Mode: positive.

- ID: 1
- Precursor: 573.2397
308.0701	8
310.1262	19
322.1245	11 [C20H17FNO2+]
324.1391	43
325.1411	8
438.1363	7 [C24H21FNO6+]
452.1862	18
454.2015	39
455.2072	14
573.2399	100 [C33H34FN2O6+ (precursor)]
//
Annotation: Ion C33H34FN2O6+, likely [M+H]+ of C33H33FN2O6; structure open. tR 262 s.
Structure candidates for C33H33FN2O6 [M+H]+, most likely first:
- 9% CC(C)C1(C(=O)Nc2ccccc2)C(=O)N(CCC2CC(O)CC(=O)O2)C(c2ccc(F)cc2)=C1c1ccc(O)cc1 (in silico)
- 4% CC(C)C1(C(=O)Nc2ccccc2)C(=O)N(CCC2CC(O)CC(=O)O2)C(c2ccc(F)cc2O)=C1c1ccccc1 (in silico)
- 87% none of these

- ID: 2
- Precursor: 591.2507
308.0730	19 [C18H11FNO3+]
310.1236	22
312.1390	13
324.1399	99
325.1427	22
438.1351	18 [C24H21FNO6+]
452.1850	23 [C29H26NO4+]
454.2003	38 [C29H28NO4+]
573.2382	100 [C33H34FN2O6+ (H2O lost)]
574.2462	43 [C33H35FN2O6+•]
//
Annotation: Ion C33H36FN2O7+, likely [M+H]+ of C33H35FN2O7; structure open. tR 261 s.

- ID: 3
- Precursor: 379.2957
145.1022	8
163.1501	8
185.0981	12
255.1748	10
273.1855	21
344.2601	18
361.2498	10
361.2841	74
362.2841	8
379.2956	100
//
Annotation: Composition C22H39N2O3+; not identified further. tR 268 s.

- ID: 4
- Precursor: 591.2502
250.1023	46 [C17H13FN+]
266.0973	36
308.1436	27 [C23H18N+]
440.2235	90
441.2250	26
456.2177	54
466.2032	38
467.2043	24
589.2337	37
591.2523	100 [C33H36FN2O7+ (precursor)]
//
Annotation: Ion C33H36FN2O7+, likely [M+H]+ of C33H35FN2O7; structure open. tR 267 s.

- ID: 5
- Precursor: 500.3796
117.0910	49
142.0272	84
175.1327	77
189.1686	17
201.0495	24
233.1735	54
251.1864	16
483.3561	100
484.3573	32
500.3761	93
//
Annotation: Fragments with one fitting formula: 117.0910 C6H13O2+. tR 260 s.

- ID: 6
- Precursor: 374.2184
93.0680	15
95.0499	24 [C6H7O+]
119.0866	20 [C9H11+]
133.1012	18 [C10H13+]
135.1183	17
159.1172	25 [C12H15+]
177.1270	100 [C12H17O+]
178.1310	14
237.1445	28
297.1684	61
//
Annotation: Ion C18H32NO7+, likely [M+NH4]+ of C18H28O7; structure open. A better scan would help confirm this. tR 270 s.

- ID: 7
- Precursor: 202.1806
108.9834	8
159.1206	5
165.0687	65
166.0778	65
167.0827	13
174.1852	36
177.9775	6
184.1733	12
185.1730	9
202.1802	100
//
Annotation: Ion formula probably C11H24NO2+. A better scan would help confirm this. tR 261 s.

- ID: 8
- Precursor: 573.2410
133.0864	7
282.0921	6
308.0713	10
310.1253	19 [C19H17FNO2+]
322.1258	15
324.1395	37
452.1861	16
454.2031	34
455.2054	7
573.2395	100 [C33H34FN2O6+ (precursor)]
//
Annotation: Ion C33H34FN2O6+, likely [M+H]+ of C33H33FN2O6; structure open. tR 263 s.
Structure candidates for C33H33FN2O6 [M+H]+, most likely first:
- 9% CC(C)C1(C(=O)Nc2ccccc2)C(=O)N(CCC2CC(O)CC(=O)O2)C(c2ccc(F)cc2)=C1c1ccc(O)cc1 (in silico)
- 4% CC(C)C1(C(=O)Nc2ccccc2)C(=O)N(CCC2CC(O)CC(=O)O2)C(c2ccc(F)cc2O)=C1c1ccccc1 (in silico)
- 87% none of these

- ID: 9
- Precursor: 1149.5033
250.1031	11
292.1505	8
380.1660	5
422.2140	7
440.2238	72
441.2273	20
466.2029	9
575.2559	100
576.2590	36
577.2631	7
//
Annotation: Ion formula probably C66H71F2N4O12+. Much of the strong signal is not assigned to this ion. tR 266 s.

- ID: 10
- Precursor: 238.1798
89.0632	4
133.0881	3
154.1227	46 [C9H16NO+ (C5H8O lost)]
155.1276	4
177.1210	4
182.1178	3 [C10H16NO2+ (C4H8 lost)]
202.1573	2
213.9185	2
220.1716	6
238.1805	100 [C14H24NO2+ (precursor)]
//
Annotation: Ion formula probably C14H24NO2+. tR 266 s.

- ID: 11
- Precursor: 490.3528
161.1333	10 [C12H17+]
273.2225	16 [C19H29O+]
383.2961	13 [C26H39O2+]
412.3200	13
430.3316	31 [C27H44NO3+ (C2H4O2 lost)]
431.3365	15
472.3416	7 [C29H46NO4+ (H2O lost)]
473.3376	8
488.3421	10
490.3536	100 [C29H48NO5+ (precursor)]
//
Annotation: Ion C29H48NO5+, likely [M+H]+ of C29H47NO5; structure open. Class: Steroids and steroid derivatives. tR 266 s.
Structure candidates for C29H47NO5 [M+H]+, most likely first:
- 15% CC(=O)OC1CC(CO)CNC12OC1CC3C4CCC5CC(O)CCC5(C)C4CCC3(C)C1C2C (in silico)
- 3% CC(=O)OC1CCC2(C)C(CCC3C2CCC2(C)C3CC3OC4(NCC(CO)CC4O)C(C)C32)C1 (in silico)
- 82% none of these

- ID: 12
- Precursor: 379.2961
93.0700	6 [C7H9+]
121.1015	9 [C9H13+]
169.1221	7 [C10H17O2+]
175.0764	6 [C11H11O2+]
273.1867	9
319.1493	6
344.2560	11
361.2866	48 [C22H37N2O2+ (H2O lost)]
362.2857	16
379.2955	100 [C22H39N2O3+ (precursor)]
//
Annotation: Ion formula probably C22H39N2O3+. tR 270 s.

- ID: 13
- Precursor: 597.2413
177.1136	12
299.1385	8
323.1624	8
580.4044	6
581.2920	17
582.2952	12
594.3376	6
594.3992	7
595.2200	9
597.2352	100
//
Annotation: No confident match or formula. tR 272 s.

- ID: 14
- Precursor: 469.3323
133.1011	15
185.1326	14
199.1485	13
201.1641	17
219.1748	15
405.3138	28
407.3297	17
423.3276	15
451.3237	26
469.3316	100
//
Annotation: Composition C30H45O4+; not identified further. tR 261 s.

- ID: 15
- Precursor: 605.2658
250.1021	51 [C17H13FN+]
276.1169	18 [C16H17FO3+•]
289.1561	61
292.1493	19 [C20H19FN+]
293.1865	22
440.2230	100
441.2274	36
466.2037	51 [C27H29FNO5+]
467.2144	19 [C30H28FN2O2+]
605.2675	99 [C34H38FN2O7+ (precursor)]
//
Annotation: [M+H]+ of C34H37FN2O7; a weak lead is COc1cc(O)ccc1NC(=O)c1c(-c2ccccc2)c(-c2ccc(F)cc2)n(CCC(O)CC(O)CC(=O)O)c1C(C)C or something close to it. tR 270 s.
Structure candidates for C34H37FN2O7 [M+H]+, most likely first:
- 32% COc1cc(O)ccc1NC(=O)c1c(-c2ccccc2)c(-c2ccc(F)cc2)n(CCC(O)CC(O)CC(=O)O)c1C(C)C
- 8% CC(C)c1c(C(=O)Nc2ccc(CO)c(O)c2)c(-c2ccccc2)c(-c2ccc(F)cc2)n1CCC(O)CC(O)CC(=O)O (in silico)
- 60% none of these

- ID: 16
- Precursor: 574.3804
89.0607	7 [C4H9O2+]
143.1067	100 [C8H15O2+]
144.1103	7
199.1311	7
279.1260	7
455.2398	17
492.1987	8
555.2275	7
557.3541	19 [C26H53O12+ (NH3 lost)]
574.3819	45 [C26H56NO12+ (precursor)]
//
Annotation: Ion formula probably C26H56NO12+. tR 260 s.

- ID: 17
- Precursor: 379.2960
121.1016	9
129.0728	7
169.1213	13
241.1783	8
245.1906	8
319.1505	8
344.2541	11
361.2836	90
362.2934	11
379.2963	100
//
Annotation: Composition C22H39N2O3+; not identified further. tR 269 s.

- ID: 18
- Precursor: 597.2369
250.1035	7 [C17H13FN+]
276.1197	4 [C19H15FN+]
354.1166	4 [C23H15FN2O+•]
440.2203	12
488.1797	5
489.1480	10
527.1650	7
575.2527	8
576.2582	7
597.2366	100 [C33H35FN2NaO6+ (precursor)]
//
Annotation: Ion C33H35FN2NaO6+, likely [M+Na]+ of C33H35FN2O6; structure open. Class: Pyrroles. This ion alone may not settle the call. tR 267 s.

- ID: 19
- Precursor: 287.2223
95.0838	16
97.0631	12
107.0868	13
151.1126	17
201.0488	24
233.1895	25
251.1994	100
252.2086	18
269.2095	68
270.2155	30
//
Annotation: Composition C16H31O4+; not identified further. tR 263 s.

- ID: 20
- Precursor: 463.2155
117.0669	3
196.1116	27 [C14H14N+]
197.1166	3
224.1086	6
252.1384	100 [C17H18NO+]
253.1395	13
425.2844	3
427.2829	3
461.2873	4
463.2139	76 [C28H32ClN2O2+ (precursor)]
//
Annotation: Tentatively desmethyl loperamide, CNC(=O)C(CCN1CCC(O)(c2ccc(Cl)cc2)CC1)(c1ccccc1)c1ccccc1 (C28H31ClN2O2, [M+H]+). A better scan would help confirm this. tR 265 s.
Structure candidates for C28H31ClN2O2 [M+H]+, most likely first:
- 53% desmethyl loperamide, CNC(=O)C(CCN1CCC(O)(c2ccc(Cl)cc2)CC1)(c1ccccc1)c1ccccc1
- 47% none of these

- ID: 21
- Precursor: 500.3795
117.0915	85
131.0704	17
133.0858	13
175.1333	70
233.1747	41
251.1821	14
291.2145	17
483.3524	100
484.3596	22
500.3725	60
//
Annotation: Neutral losses: NH3 to 483.3524. Fragments with one fitting formula: 133.0858 C6H13O3+, 131.0704 C6H11O3+, 117.0915 C6H13O2+. tR 263 s.

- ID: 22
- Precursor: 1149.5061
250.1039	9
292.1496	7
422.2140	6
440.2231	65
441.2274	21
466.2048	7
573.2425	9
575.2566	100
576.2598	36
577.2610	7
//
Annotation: Ion formula probably C66H71F2N4O12+. Much of the strong signal is not assigned to this ion. tR 268 s.

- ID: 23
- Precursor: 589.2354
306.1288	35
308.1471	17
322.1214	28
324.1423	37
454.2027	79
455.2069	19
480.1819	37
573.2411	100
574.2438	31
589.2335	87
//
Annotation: No annotation. tR 274 s.

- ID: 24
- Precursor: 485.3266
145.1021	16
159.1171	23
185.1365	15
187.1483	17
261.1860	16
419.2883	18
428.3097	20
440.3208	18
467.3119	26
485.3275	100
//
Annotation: Composition C30H45O5+; not identified further. tR 273 s.

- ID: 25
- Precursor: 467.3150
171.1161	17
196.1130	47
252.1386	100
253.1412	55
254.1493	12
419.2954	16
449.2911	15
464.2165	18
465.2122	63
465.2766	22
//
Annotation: Ion formula probably C30H43O4+. This ion alone may not settle the call. Much of the strong signal is not assigned to this ion. tR 273 s.

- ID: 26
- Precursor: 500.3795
117.0913	100 [C6H13O2+]
123.1170	14 [C9H15+]
175.1336	73 [C9H19O3+]
233.1742	31 [C12H25O4+]
291.2167	28
309.2263	20
483.3530	81 [C24H51O9+ (NH3 lost)]
484.3567	29
485.3634	16
500.3751	50 [C24H54NO9+ (precursor)]
//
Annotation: Likely PPG (8), CC(O)COC(C)COC(C)COC(C)COC(C)COC(C)COC(C)COC(C)CO or a close isomer (C24H50O9, [M+NH4]+). Class: Organooxygen compounds. tR 262 s.
Structure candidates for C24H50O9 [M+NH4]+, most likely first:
- 44% PPG (8), CC(O)COC(C)COC(C)COC(C)COC(C)COC(C)COC(C)COC(C)CO
- 8% CC(O)COC(C)COC(C)COC(C)COCC(C)OCC(C)OCC(C)OCC(C)O
- 4% OCCCOCCCOCCCOCCCOCCCOCCCOCCCOCCCO
- 44% none of these

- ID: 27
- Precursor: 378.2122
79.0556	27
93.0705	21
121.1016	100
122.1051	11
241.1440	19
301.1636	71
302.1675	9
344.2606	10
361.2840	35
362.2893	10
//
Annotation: Ion C17H32NO8+, likely [M+NH4]+ of C17H28O8; structure open. tR 274 s.

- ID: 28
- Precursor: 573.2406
296.1461	14
308.0728	24 [C18H11FNO3+]
310.1266	30
322.1233	29
324.1394	68
325.1439	15
452.1855	28 [C29H26NO4+]
454.2014	68
455.2074	20
573.2415	100 [C33H34FN2O6+ (precursor)]
//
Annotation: Ion C33H34FN2O6+, likely [M+H]+ of C33H33FN2O6; structure open. tR 261 s.
Structure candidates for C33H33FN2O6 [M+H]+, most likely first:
- 9% CC(C)C1(C(=O)Nc2ccccc2)C(=O)N(CCC2CC(O)CC(=O)O2)C(c2ccc(F)cc2)=C1c1ccc(O)cc1 (in silico)
- 4% CC(C)C1(C(=O)Nc2ccccc2)C(=O)N(CCC2CC(O)CC(=O)O2)C(c2ccc(F)cc2O)=C1c1ccccc1 (in silico)
- 87% none of these

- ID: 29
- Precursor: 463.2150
118.0718	2
133.1020	2
195.1205	2
196.1124	39 [C14H14N+]
197.1158	5
237.1494	2
252.1385	100 [C17H18NO+]
253.1409	18
461.2549	2
463.2159	47 [C28H32ClN2O2+ (precursor)]
//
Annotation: Tentatively desmethyl loperamide, CNC(=O)C(CCN1CCC(O)(c2ccc(Cl)cc2)CC1)(c1ccccc1)c1ccccc1 (C28H31ClN2O2, [M+H]+). A better scan would help confirm this. tR 266 s.
Structure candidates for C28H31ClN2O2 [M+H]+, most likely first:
- 56% desmethyl loperamide, CNC(=O)C(CCN1CCC(O)(c2ccc(Cl)cc2)CC1)(c1ccccc1)c1ccccc1
- 44% none of these

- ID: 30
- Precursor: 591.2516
308.0718	17
310.1241	20
312.1383	16 [C22H18NO+]
324.1398	100
325.1436	13
438.1373	13
452.1866	24
454.2035	34
573.2402	98 [C33H34FN2O6+ (H2O lost)]
574.2437	40
//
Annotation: Ion C33H36FN2O7+, likely [M+H]+ of C33H35FN2O7; structure open. tR 262 s.

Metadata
Organism: Homo sapiens
Acquired on: maXis impact HD
Sample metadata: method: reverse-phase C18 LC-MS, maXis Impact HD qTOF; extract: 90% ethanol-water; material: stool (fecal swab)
Dataset: American Gut Phase 1 - Metabolomics
MassIVE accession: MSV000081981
